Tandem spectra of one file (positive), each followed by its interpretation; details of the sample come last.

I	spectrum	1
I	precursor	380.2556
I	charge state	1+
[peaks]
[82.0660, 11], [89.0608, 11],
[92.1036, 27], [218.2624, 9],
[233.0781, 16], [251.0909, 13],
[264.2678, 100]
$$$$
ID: Probably SPBP 18:1;O2, C18H38NO5P, as [M+H]+. RT = 1.9 min CE 30.

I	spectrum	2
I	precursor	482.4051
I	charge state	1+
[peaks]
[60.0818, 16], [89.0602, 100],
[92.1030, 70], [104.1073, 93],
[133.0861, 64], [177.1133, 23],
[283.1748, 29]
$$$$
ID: Tentative composition C25H56NO7+. RT = 1.9 min CE 30.

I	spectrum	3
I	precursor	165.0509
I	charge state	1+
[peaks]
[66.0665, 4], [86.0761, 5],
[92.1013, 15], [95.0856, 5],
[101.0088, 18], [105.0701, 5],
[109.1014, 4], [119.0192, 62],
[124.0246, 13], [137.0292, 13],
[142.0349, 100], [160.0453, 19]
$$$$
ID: Likely magnesium adduct ion: MgC6H9N2O2+. RT = 1.9 min CE 30.

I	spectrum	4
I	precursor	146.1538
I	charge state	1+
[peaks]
[58.0660, 19] "C3H8N+ (loss of C5H12O)", [72.0814, 41] "C4H10N+ (loss of C4H10O)",
[75.0924, 4], [84.0810, 3] "C5H10N+ (loss of C3H10O)",
[86.0970, 41] "C5H12N+ (loss of C3H8O)", [92.1027, 3],
[100.1125, 32] "C6H14N+ (loss of C2H6O)", [104.1073, 40] "C5H14NO+ (loss of C3H6)",
[112.1123, 11] "C7H14N+ (loss of CH6O)", [128.1071, 12],
[129.1386, 7], [146.1539, 100] "C8H20NO+ precursor"
$$$$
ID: Likely formula C8H19NO ([M+H]+, ion C8H20NO+). Likely class: Organonitrogen compounds. RT = 1.8 min CE 30.

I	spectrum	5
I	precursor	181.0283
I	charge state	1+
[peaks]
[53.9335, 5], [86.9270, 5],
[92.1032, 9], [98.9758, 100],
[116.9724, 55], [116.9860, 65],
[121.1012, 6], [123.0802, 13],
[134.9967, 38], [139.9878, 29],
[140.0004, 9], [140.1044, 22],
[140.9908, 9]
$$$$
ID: Likely inorganic or metal-containing ion. The spectrum may be mixed. RT = 1.8 min CE 30.

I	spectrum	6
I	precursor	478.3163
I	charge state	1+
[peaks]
[92.1041, 12], [99.1300, 6],
[135.0802, 41] "C9H11O+", [209.1169, 100] "C12H17O3+",
[251.1632, 23], [256.0405, 6],
[263.0345, 7]
$$$$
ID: Tentatively CC(C)OCC(O)COc1ccc(C(C)(C)c2ccc(OCC(O)COC(C)C)cc2)cc1 (C27H40O6, [M+NH4]+). Likely class: Benzene and substituted derivatives. RT = 1.9 min CE 30.
Possible structures for C27H40O6 [M+NH4]+ (probability): CC(C)OCC(O)COc1ccc(C(C)(C)c2ccc(OCC(O)COC(C)C)cc2)cc1: 0.60 | something else: 0.40

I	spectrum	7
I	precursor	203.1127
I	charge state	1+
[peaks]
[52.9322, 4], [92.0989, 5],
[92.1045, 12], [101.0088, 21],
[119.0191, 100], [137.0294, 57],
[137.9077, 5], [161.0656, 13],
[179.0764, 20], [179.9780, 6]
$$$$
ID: Likely magnesium adduct ion: MgC8H19O4+. RT = 1.8 min CE 30.

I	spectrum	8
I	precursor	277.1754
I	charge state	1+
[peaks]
[50.0556, 6], [57.0710, 6] "C4H9+",
[57.9914, 6], [71.9900, 6],
[79.0131, 6], [92.1044, 15],
[98.9754, 8], [100.0760, 31] "C5H10NO+",
[112.0764, 11] "C6H10NO+", [130.0865, 39] "C6H12NO2+",
[149.0231, 8] "C8H5O3+", [174.1124, 100] "C8H16NO3+",
[267.9874, 7], [277.1758, 95] "C12H25N2O5+ precursor"
$$$$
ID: Tentative composition C12H25N2O5+. RT = 1.9 min CE 30.

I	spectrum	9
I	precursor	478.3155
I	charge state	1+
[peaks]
[59.0612, 6], [59.9588, 6],
[79.0562, 6], [92.1047, 11],
[135.0806, 53] "C9H11O+", [209.1169, 100] "C12H17O3+",
[251.1638, 27], [295.9982, 8],
[348.2881, 7]
$$$$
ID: Tentatively CC(C)OCC(O)COc1ccc(C(C)(C)c2ccc(OCC(O)COC(C)C)cc2)cc1 (C27H40O6, [M+NH4]+). RT = 1.7 min CE 30.
Possible structures for C27H40O6 [M+NH4]+ (probability): CC(C)OCC(O)COc1ccc(C(C)(C)c2ccc(OCC(O)COC(C)C)cc2)cc1: 0.59 | something else: 0.41

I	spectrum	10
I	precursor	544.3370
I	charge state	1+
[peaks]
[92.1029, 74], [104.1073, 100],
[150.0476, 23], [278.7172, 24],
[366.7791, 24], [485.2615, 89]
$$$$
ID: Probably LPC 18:1, C26H52NO7P, as [M+Na]+. RT = 1.8 min CE 30.

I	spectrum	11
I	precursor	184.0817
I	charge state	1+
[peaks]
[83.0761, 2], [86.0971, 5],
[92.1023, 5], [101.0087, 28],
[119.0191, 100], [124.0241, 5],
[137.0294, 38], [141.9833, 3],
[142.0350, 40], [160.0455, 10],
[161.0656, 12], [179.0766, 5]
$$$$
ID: Likely magnesium adduct ion: MgC7H14NO3+. RT = 1.8 min CE 30.

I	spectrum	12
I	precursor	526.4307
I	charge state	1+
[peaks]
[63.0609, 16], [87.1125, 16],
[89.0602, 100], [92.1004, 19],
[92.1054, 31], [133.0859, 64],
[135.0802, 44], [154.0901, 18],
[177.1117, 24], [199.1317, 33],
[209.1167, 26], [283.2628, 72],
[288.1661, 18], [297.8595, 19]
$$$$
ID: Tentative composition C27H60NO8+. The spectrum may be mixed. RT = 1.8 min CE 30.

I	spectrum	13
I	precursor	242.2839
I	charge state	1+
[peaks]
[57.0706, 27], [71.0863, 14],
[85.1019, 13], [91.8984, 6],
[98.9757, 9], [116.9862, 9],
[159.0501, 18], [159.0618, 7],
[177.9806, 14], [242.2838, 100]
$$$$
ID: Composition C16H36N+; not identified further. RT = 1.8 min CE 30.

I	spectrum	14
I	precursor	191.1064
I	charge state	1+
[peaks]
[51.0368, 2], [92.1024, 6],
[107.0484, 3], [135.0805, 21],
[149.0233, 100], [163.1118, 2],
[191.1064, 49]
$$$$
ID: Composition C12H15O2+; not identified further. This ion alone may not settle the call. Some main peaks are unassigned, so the spectrum may be mixed. The spectrum may be mixed. RT = 1.8 min CE 30.

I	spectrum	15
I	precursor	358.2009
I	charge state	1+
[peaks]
[58.9397, 4], [61.9261, 5],
[71.9795, 6], [135.0803, 18] "C9H11O+",
[161.0963, 19] "C11H13O+", [191.1065, 100] "C12H15O2+ (*C(C)(C)c1ccc(OCC2CO2)cc1)",
[241.1337, 6], [358.2004, 12] "C21H28NO4+ precursor"
$$$$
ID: Likely Bisphenol A diglycidyl ether, CC(C)(c1ccc(OCC2CO2)cc1)c1ccc(OCC2CO2)cc1 (C21H24O4, [M+NH4]+). Likely class: Benzene and substituted derivatives. RT = 1.7 min CE 30.
Possible structures for C21H24O4 [M+NH4]+ (probability): Bisphenol A diglycidyl ether, CC(C)(c1ccc(OCC2CO2)cc1)c1ccc(OCC2CO2)cc1: 0.89 | something else: 0.11

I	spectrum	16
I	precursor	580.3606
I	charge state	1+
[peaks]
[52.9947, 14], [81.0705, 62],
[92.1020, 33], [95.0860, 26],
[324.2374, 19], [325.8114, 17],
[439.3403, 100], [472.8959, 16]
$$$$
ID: Tentative composition C28H55NO9P+. A better scan would help confirm this. RT = 1.8 min CE 30.

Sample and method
Sample origin: Homo sapiens
Instrument: Thermo Q Exactive Orbitrap
Study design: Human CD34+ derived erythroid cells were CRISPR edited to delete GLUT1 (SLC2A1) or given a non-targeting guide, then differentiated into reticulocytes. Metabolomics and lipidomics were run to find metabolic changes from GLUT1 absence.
Material: cultured CD34+-derived reticulocytes
Method: lipidomics, positive mode
Extract: MeOH:MeCN:H2O (5:3:2)
Dataset: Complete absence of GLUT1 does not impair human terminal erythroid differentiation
